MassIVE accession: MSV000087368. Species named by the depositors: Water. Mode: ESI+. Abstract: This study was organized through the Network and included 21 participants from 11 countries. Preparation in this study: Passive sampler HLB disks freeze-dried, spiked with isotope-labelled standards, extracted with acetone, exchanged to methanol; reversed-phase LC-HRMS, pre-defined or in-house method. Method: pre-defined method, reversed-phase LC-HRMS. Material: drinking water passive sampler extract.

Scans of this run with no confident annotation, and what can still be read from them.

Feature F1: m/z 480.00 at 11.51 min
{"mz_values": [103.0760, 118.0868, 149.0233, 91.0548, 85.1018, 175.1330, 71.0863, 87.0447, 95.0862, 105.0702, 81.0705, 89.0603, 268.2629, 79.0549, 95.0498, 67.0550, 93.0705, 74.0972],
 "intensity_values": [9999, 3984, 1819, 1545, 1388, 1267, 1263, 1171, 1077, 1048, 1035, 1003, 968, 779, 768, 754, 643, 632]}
By mass alone: 118.0868 C5H12NO2+, 105.0702 C8H9+. No formula scored well. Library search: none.

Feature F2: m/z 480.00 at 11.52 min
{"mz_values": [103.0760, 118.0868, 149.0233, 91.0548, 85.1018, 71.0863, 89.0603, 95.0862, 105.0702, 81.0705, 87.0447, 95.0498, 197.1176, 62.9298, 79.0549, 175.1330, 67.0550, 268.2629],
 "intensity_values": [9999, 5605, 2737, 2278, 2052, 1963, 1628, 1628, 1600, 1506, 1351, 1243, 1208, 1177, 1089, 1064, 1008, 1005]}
By mass alone: 118.0868 C5H12NO2+, 105.0702 C8H9+. No formula scored well. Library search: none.

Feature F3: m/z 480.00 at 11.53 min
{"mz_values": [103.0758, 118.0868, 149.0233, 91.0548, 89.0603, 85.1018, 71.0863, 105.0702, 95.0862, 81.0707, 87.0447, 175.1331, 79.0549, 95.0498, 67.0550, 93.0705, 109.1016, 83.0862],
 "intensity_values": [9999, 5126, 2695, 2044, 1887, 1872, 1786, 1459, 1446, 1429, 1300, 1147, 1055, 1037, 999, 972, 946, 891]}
By mass alone: 118.0868 C5H12NO2+, 109.1016 C8H13+, 105.0702 C8H9+, 103.0758 C5H11O2+. No formula scored well. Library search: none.
